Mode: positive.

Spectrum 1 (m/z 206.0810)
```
50.9607 4
59.9804 4
72.0814 4
84.0812 11
86.0970 13
118.0654 12 (C8H8N+)
120.0809 36 (C8H10N+)
121.0760 6
122.0970 5 (C8H12N+)
130.0651 16 (C9H8N+)
132.0441 9 (C8H6NO+)
134.0601 8 (C8H8NO+)
144.0811 15 (C10H10N+)
146.0601 100 (C9H8NO+)
154.8739 5
160.0757 25 (C10H10NO+)
161.1075 5
188.0697 32
189.1024 12
206.0819 23 (C11H12NO3+ precursor)
```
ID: Likely formula C11H11NO3 ([M+H]+, ion C11H12NO3+). Class: Indoles and derivatives. (p = 0.79). RT = 342 s.
Possible structures for C11H11NO3 [M+H]+ (probability): O=C(CO)OCc1c[nH]c2ccccc12 (in silico), p=12% | Indolelactic acid, O=C(O)C(O)Cc1c[nH]c2ccccc12, p=7% | none of these, p=81%

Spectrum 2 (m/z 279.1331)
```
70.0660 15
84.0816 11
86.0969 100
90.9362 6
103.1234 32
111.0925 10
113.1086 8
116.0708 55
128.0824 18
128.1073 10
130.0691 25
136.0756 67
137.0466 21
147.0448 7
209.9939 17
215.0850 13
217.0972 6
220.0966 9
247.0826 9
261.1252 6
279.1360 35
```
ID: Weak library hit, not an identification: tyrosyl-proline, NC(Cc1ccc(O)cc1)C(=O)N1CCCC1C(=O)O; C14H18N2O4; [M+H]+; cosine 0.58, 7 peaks. Formula candidates: C14H19N2O4+, score 0.50. By mass alone: 136.0756 C8H10NO+, 128.1073 C7H14NO+, 128.0824 C5H10N3O+, 116.0708 C5H10NO2+, 111.0925 C6H11N2+, 103.1234 C5H15N2+, 86.0969 C5H12N+. Often a marker: 136.0756 (tyrosine immonium), 86.0969 (leucine or isoleucine immonium); isomers are possible. RT = 286 s

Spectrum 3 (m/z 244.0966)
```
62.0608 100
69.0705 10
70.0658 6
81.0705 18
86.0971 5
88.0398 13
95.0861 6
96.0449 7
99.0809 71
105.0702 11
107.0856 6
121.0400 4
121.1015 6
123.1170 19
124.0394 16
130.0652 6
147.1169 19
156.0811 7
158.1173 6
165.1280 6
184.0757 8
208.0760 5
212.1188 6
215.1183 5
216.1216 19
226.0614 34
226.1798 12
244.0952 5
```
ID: Tentative composition C14H14NO3+. RT = 402 s

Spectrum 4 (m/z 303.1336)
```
195.0917 47 (C13H11N2+)
198.1602 34
207.0919 5 (C14H11N2+)
225.1024 3
267.1126 3
285.1233 100 (C16H17N2O3+)
303.1339 25 (C16H19N2O4+ precursor)
```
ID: Tentatively Aspergillspin B, OCC(O)C(O)CC(O)c1nccc2c1[nH]c1ccccc12 (C16H18N2O4, [M+H]+). (p = 0.52). RT = 344 s.
Possible structures for C16H18N2O4 [M+H]+ (probability): Aspergillspin B, OCC(O)C(O)CC(O)c1nccc2c1[nH]c1ccccc12, p=52% | none of these, p=48%

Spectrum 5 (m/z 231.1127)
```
70.0657 3
72.0813 10 (C4H10N+)
84.0447 4
84.0813 6 (C5H10N+)
86.0967 20
99.0808 100 (C6H11O+)
100.0760 11 (C5H10NO+)
116.1069 6
120.0813 6 (C8H10N+)
121.0841 10
130.0656 3
134.0814 8
159.0911 6 (C10H11N2+)
171.0917 17 (C11H11N2+)
197.0714 4 (C12H9N2O+)
214.0982 8
215.1179 4
```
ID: Likely formula C13H14N2O2 ([M+H]+, ion C13H15N2O2+). (p = 0.75). RT = 333 s

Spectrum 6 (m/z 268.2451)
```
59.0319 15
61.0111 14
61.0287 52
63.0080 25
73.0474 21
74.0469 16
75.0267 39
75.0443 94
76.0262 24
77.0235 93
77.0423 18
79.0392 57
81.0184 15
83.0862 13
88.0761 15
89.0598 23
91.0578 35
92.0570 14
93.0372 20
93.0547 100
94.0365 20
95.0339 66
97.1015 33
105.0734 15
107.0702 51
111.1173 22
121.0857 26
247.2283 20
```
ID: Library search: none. Formula: undetermined. By mass alone: 61.0287 C2H5O2+. RT = 1192 s

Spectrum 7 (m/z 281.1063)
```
70.0659 6 (C4H8N+)
72.0451 7 (C3H6NO+)
72.0814 25 (C4H10N+)
81.0453 7 (C4H5N2+)
84.0816 5 (C5H10N+)
86.0971 25 (C5H12N+)
100.0762 12 (C5H10NO+)
109.0766 7 (C6H9N2+)
112.0763 5 (C6H10NO+)
114.0917 85 (C6H12NO+)
122.0715 47 (C6H8N3+ (*Cc1cnc(C)nc1N))
123.0801 100 (C8H11O+)
124.0830 79
137.0791 3
151.0869 29 (C8H11N2O+)
151.1499 3
165.0771 13 (C7H9N4O+)
165.1027 6 (C9H13N2O+)
166.0705 4
166.0816 10
169.0972 82 (C8H13N2O2+)
179.1182 6 (C10H15N2O+)
181.0974 19 (C9H13N2O2+)
193.1333 3
197.1286 22
211.1434 15
264.1671 8
```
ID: Likely Cc1ncc(Cn2c(C)c(CCO)sc2=O)c(N)n1 (C12H16N4O2S, [M+H]+). (p = 0.71). RT = 262 s.
Possible structures for C12H16N4O2S [M+H]+ (probability): Cc1ncc(Cn2c(C)c(CCO)sc2=O)c(N)n1, p=71% | none of these, p=29%

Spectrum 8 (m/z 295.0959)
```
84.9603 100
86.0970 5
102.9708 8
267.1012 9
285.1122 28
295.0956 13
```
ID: Probably not a sample metabolite as such: calcium adduct ion, CaC12H19N2O4+. (p = 0.51). RT = 400 s

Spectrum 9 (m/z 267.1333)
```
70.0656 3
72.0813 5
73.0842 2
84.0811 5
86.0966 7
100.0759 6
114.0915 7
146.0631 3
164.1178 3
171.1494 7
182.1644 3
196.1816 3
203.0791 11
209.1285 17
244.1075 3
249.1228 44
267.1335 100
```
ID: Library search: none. Formula: undetermined. Mass differences fit H2O to 249.1228. By mass alone: 171.1494 C9H19N2O+, 114.0915 C6H12NO+, 100.0759 C5H10NO+, 86.0966 C5H12N+, 84.0811 C5H10N+, 72.0813 C4H10N+, 70.0656 C4H8N+. Often a marker: 86.0966 (leucine or isoleucine immonium); isomers are possible. RT = 248 s

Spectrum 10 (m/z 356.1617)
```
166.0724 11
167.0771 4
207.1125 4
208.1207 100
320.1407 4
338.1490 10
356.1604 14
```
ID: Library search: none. Formula candidates: C19H22N3O4+, score 0.11. By mass alone: 166.0724 C6H8N5O+. RT = 349 s

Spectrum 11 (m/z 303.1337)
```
55.0551 4 (C4H7+)
70.0660 4 (C4H8N+)
84.0815 4
85.0654 28 (C5H9O+)
86.0687 12
86.0973 6 (C5H12N+)
155.1192 3
158.1184 8
186.0957 3
243.1139 4
253.0975 12 (C15H13N2O2+)
270.1537 3
271.1550 26
285.1232 100 (C16H17N2O3+)
303.1331 32 (C16H19N2O4+ precursor)
```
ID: Likely formula C16H18N2O4 ([M+H]+, ion C16H19N2O4+). (p = 0.79). RT = 370 s

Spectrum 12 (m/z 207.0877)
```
69.0705 8 (C5H9+)
72.0814 8
84.0812 11
86.0969 38
136.0762 6 (C8H10NO+)
138.0914 8
139.1228 18
148.1118 7
165.0659 12 (C8H9N2O2+)
189.0773 100 (C9H9N4O+)
189.1024 13
190.0877 6
207.0879 32 (C9H11N4O2+ precursor)
```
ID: Tentative composition C9H11N4O2+. (p = 0.64). RT = 257 s

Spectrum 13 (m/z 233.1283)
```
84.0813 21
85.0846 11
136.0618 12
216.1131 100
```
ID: Ion formula C13H17N2O2+; adduct and structure open. A better scan would help confirm this. Some main peaks are unassigned, so the spectrum may be mixed. RT = 321 s

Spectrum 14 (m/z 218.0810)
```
55.0186 7 (C3H3O+)
72.0450 5 (C3H6NO+)
72.0814 100
84.0811 5
86.0970 13
91.0548 7 (C7H7+)
100.0396 24 (C4H6NO2+)
107.0495 6 (C7H7O+)
119.0493 65 (C8H7O+)
136.0757 28 (C8H10NO+)
145.0653 5 (C10H9O+)
147.0555 16
162.0554 3
172.0753 20 (C11H10NO+)
173.0600 15 (C11H9O2+)
190.0859 21 (C11H12NO2+)
200.0707 44 (C12H10NO2+)
201.1027 4
218.0808 31 (C12H12NO3+ precursor)
```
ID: Ion formula C12H12NO3+; adduct and structure open. A better scan would help confirm this. (p = 0.98). RT = 323 s

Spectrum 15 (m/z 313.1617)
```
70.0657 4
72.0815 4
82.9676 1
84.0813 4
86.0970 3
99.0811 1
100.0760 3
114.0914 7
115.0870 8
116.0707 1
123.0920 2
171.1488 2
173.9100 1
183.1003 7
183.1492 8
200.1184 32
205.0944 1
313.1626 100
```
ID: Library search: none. Formula candidates: C12H21N6O4+, score 0.23. By mass alone: 115.0870 C5H11N2O+, 114.0914 C6H12NO+, 100.0760 C5H10NO+, 86.0970 C5H12N+, 84.0813 C5H10N+, 72.0815 C4H10N+, 70.0657 C4H8N+. RT = 398 s

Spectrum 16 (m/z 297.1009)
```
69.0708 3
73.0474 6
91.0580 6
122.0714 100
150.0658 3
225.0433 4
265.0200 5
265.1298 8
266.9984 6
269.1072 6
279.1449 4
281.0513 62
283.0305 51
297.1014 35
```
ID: Likely siloxane background ion. (p = 0.95). RT = 192 s

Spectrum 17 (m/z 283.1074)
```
70.0655 6 (C4H8N+)
72.0812 4
84.0814 5
86.0969 8
91.0569 3
95.0854 3
103.0544 6 (C8H7+)
131.0492 7 (C9H7O+)
135.0556 16 (C7H7N2O+)
211.0861 19 (C13H11N2O+)
235.0884 4
238.1059 4
239.0812 33 (C14H11N2O2+)
247.0864 5 (C16H11N2O+)
251.1579 15
265.0956 6
266.1008 6
283.1075 100 (C16H15N2O3+ precursor)
```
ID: Likely formula C16H14N2O3 ([M+H]+, ion C16H15N2O3+). (p = 0.79). RT = 409 s

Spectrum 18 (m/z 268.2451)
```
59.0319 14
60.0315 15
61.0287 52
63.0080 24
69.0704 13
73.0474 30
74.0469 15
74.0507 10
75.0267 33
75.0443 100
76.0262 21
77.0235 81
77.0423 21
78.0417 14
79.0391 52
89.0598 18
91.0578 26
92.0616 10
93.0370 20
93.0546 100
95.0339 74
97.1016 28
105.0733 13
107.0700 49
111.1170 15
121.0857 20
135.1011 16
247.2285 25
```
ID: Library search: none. Formula: undetermined. By mass alone: 61.0287 C2H5O2+. RT = 1178 s

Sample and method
Organism or sample type: Caenorhabditis elegans
Mass spectrometer: Q Exactive HF
This injection: genotype: wild type (N2); method: MS2 acquisition: inc1; material: spent medium (exo-metabolome)
Data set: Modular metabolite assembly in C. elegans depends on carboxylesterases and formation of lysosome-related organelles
